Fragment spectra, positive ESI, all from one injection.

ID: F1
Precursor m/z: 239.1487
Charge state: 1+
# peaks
mz: 56.9655, int: 6
mz: 57.0706, int: 7 <C4H9+>
mz: 69.0706, int: 6 <C5H9+>
mz: 70.0681, int: 4
mz: 70.0720, int: 4
mz: 81.0705, int: 8 <C6H9+>
mz: 89.0601, int: 100 <C4H9O2+ from *CCOCCO>
mz: 95.0862, int: 6 <C7H11+>
mz: 133.0860, int: 39 <C6H13O3+ from *CCOCCOCCO>
mz: 174.9010, int: 5
mz: 177.1119, int: 5 <C8H17O4+ from *CCOCCOCCOCCO>
mz: 192.9111, int: 23
mz: 210.9209, int: 15
mz: 239.1455, int: 10
Annotation: [M+H]+ of C10H22O6, probably pentaethylene glycol, OCCOCCOCCOCCOCCO. Confidence 0.88. Retention time: 7.6 min.
Chance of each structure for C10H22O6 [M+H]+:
pentaethylene glycol, OCCOCCOCCOCCOCCO (88%)
none of these (12%)

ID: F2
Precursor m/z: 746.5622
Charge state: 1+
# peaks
mz: 73.0654, int: 2
mz: 86.0970, int: 4
mz: 87.0445, int: 13 <C4H7O2+>
mz: 89.0601, int: 100 <C4H9O2+>
mz: 130.0863, int: 4
mz: 131.0702, int: 1
mz: 133.0859, int: 68 <C6H13O3+>
mz: 177.1121, int: 25 <C8H17O4+>
mz: 184.0732, int: 6
mz: 221.1377, int: 7
mz: 283.1739, int: 3
mz: 353.2158, int: 1
mz: 503.3058, int: 1
mz: 547.3321, int: 14 <C24H51O13+>
Annotation: Ion formula probably C37H80NO13+. Likely class: Organooxygen compounds. Confidence 0.66. Retention time: 7.6 min.
Chance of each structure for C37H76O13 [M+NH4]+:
CCCCCCCCCCCCCOCCOCCOCCOCCOCCOCCOCCOCCOCCOCCOCCOCCO (16%)
CCCCCCCCCCCC(C)OCCOCCOCCOCCOCCOCCOCCOCCOCCOCCOCCOCCO (in silico) (6%)
none of these (78%)

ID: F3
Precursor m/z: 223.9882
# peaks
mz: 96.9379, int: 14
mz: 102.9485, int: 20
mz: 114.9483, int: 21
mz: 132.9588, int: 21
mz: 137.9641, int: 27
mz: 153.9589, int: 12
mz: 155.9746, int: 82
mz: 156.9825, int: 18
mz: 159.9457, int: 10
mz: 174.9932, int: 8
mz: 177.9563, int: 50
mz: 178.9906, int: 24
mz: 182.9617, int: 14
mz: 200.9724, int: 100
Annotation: Likely inorganic or metal-containing ion. Confidence 0.80. Retention time: 7.6 min.

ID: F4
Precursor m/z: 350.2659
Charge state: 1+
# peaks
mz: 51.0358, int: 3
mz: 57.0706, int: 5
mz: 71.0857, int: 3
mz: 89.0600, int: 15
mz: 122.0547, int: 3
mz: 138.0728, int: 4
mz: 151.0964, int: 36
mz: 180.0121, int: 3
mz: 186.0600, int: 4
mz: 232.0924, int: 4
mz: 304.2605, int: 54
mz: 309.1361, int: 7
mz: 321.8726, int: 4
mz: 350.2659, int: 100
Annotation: Neutral losses: CH2O2 to 304.2605. Low-mass fragments fit 89.0600 C4H9O2+, 71.0857 C5H11+, 57.0706 C4H9+. Often a marker: 89.0600 (polyethylene glycol unit); isomers are possible. Formula: undetermined. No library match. Retention time: 7.6 min.

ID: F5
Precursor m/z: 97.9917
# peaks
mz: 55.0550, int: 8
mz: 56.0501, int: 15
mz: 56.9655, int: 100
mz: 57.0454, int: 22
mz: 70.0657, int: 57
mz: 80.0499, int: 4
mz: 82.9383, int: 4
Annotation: Formula: undetermined. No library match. Retention time: 7.6 min.

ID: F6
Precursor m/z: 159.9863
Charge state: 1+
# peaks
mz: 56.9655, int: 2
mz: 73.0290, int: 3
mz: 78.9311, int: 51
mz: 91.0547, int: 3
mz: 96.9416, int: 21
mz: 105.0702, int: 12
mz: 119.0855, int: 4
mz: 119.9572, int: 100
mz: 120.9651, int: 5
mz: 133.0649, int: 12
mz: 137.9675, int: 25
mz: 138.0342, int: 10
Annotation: Likely inorganic or metal-containing ion. A better scan would help confirm this. Confidence 0.78. Retention time: 7.6 min.

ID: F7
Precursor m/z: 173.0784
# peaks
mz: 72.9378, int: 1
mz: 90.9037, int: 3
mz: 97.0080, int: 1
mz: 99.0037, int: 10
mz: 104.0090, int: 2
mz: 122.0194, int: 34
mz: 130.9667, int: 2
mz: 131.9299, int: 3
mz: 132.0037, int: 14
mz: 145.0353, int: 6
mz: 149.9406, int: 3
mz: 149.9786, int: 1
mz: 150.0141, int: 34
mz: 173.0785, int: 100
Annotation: Ion formula C6H14NaO4+; adduct and structure open. This ion alone may not settle the call. Retention time: 7.6 min.

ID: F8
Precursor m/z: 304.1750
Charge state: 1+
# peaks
mz: 58.0659, int: 2
mz: 69.0341, int: 11 <C4H5O+ from *C(=O)C(=C)C>
mz: 91.0547, int: 12 <C7H7+>
mz: 113.0599, int: 100 <C6H9O2+ from *CCOC(=O)C(=C)C>
mz: 155.9747, int: 1
mz: 180.8875, int: 1
mz: 212.2372, int: 4
mz: 280.8652, int: 1
Annotation: [M+NH4]+ of C14H22O6, probably C=C(C)C(=O)OCCOCCOCCOC(=O)C(=C)C. Likely class: Carboxylic acids and derivatives. Confidence 0.75. Retention time: 7.6 min.
Chance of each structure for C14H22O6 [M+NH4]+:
C=C(C)C(=O)OCCOCCOCCOC(=O)C(=C)C (75%)
none of these (25%)

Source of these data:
Acquired on: Q Exactive
This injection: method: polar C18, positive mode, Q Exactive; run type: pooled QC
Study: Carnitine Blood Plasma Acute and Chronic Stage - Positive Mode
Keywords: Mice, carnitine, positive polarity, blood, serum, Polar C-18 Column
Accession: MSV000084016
